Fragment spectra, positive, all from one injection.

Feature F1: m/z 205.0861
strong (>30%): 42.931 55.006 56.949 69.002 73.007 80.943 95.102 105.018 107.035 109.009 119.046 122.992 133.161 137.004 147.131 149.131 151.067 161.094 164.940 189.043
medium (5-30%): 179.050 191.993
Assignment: Tentative composition C12H13O3+. A better scan would help confirm this. Much of the strong signal is not assigned to this ion. Observed at 3.9 min.

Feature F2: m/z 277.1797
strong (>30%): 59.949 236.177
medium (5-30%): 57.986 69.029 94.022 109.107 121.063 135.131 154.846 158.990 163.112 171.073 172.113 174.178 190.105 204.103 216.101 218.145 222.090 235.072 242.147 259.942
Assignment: Tentative composition C17H25O3+. Much of the strong signal is not assigned to this ion. Observed at 3.9 min.

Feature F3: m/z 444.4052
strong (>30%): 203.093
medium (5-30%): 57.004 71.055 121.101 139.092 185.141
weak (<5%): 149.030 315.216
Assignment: Tentative composition C26H54NO4+. A better scan would help confirm this. Observed at 3.9 min.

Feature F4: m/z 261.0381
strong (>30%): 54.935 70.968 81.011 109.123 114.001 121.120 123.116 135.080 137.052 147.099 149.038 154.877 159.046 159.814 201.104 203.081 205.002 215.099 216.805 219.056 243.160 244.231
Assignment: No formula scored well. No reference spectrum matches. Observed at 3.9 min.

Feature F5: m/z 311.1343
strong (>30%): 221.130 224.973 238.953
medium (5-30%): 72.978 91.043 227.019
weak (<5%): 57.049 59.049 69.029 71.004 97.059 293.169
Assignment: Likely siloxane background ion. A better scan would help confirm this. Estimated probability 0.93. Observed at 3.9 min.

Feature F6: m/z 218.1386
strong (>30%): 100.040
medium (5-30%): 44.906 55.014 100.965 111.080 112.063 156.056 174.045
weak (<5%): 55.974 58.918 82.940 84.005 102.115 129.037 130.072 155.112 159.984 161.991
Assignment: Tentative composition C10H20NO4+. Observed at 3.9 min.

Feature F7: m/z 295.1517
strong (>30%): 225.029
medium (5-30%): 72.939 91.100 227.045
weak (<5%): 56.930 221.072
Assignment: Tentative composition C14H24NaO5+. This ion alone may not settle the call. Much of the strong signal is not assigned to this ion. Observed at 3.9 min.

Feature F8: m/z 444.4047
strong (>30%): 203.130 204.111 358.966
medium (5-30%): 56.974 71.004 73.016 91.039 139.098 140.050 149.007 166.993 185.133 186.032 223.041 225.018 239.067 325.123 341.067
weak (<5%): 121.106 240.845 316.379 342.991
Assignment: Tentative composition C26H54NO4+. Much of the strong signal is not assigned to this ion. Observed at 3.9 min.

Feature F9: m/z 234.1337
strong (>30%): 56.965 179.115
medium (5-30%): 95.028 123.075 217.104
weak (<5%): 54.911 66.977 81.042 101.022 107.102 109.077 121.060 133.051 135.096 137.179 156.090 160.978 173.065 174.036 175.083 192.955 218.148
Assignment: Tentative composition C10H20NO5+. Much of the strong signal is not assigned to this ion. Observed at 3.9 min.

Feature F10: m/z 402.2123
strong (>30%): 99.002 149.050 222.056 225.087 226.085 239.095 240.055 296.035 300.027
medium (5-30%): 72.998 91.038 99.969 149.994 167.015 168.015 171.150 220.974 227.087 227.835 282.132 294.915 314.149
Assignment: Tentative composition C19H32NO8+. Much of the strong signal is not assigned to this ion. Observed at 3.9 min.

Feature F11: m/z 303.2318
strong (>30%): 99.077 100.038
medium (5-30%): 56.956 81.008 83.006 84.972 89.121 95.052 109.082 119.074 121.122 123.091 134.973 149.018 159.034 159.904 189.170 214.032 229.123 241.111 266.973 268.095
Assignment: Tentative composition C20H31O2+. Much of the strong signal is not assigned to this ion. Observed at 3.9 min.

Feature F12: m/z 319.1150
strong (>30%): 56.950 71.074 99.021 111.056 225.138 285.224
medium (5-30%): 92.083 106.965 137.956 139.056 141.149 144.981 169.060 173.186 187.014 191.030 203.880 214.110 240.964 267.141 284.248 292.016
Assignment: Tentative composition C15H20NaO6+. Much of the strong signal is not assigned to this ion. Observed at 3.9 min.

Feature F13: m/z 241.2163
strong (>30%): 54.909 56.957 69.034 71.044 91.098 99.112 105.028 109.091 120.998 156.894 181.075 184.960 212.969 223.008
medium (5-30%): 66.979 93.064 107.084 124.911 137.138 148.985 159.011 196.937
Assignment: Tentative composition C15H29O2+. Much of the strong signal is not assigned to this ion. Observed at 3.9 min.

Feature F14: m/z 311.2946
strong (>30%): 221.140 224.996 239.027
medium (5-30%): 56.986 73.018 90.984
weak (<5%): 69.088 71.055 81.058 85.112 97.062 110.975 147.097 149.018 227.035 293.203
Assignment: Tentative composition C20H39O2+. Much of the strong signal is not assigned to this ion. Observed at 3.9 min.

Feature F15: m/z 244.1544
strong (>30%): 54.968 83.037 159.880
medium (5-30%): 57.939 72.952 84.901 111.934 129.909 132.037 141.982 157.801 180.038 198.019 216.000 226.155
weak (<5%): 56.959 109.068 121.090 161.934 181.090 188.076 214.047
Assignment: Tentative composition C12H22NO4+. Much of the strong signal is not assigned to this ion. Observed at 3.9 min.

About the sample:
Organism: Homo sapiens
Mass spectrometer: Orbitrap Eclipse
Sample: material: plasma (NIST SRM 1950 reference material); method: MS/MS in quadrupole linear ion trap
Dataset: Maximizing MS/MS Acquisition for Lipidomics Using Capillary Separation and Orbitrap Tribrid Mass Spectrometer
